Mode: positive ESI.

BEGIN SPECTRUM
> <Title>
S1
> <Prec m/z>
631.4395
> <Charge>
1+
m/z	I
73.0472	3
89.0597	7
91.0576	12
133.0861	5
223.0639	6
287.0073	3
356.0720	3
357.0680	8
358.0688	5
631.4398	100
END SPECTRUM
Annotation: Tentative composition C32H64NaO10+. This ion alone may not settle the call. RT = 8.1 min

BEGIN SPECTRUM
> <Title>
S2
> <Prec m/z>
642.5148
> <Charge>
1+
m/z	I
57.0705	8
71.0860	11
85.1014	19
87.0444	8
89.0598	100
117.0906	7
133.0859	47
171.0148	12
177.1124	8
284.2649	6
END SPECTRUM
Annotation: Tentatively CCCCCCCCCCCCCCCOCCOCCOCCOCCOCCOCCOCCOCCOCCO or a related isomer (C33H68O10, [M+NH4]+). Likely class: Organooxygen compounds. Estimated probability 0.57. RT = 8.1 min.
Assigned peaks: 57.0705 C4H9+ | 71.0860 C5H11+ | 85.1014 C6H13+ | 87.0444 C4H7O2+ | 89.0598 C4H9O2+ | 117.0906 C6H13O2+ | 133.0859 C6H13O3+ | 171.0148 C3H7O8+ | 177.1124 C8H17O4+
Candidates for C33H68O10 [M+NH4]+, with the chance of each: CCCCCCCCCCCCCCCOCCOCCOCCOCCOCCOCCOCCOCCOCCO (57%) | not listed (43%)

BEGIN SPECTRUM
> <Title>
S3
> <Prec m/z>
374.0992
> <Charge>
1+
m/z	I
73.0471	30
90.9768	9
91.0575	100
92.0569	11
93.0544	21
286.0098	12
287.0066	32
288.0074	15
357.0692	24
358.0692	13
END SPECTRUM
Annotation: Low-mass fragments fit 93.0544 C3H9O3+. RT = 8.1 min

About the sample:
Acquired on: Q Exactive
Study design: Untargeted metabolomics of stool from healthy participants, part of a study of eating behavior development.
Run type: standard
Method: C18 RP-UHPLC, Q Exactive, positive mode
Dataset: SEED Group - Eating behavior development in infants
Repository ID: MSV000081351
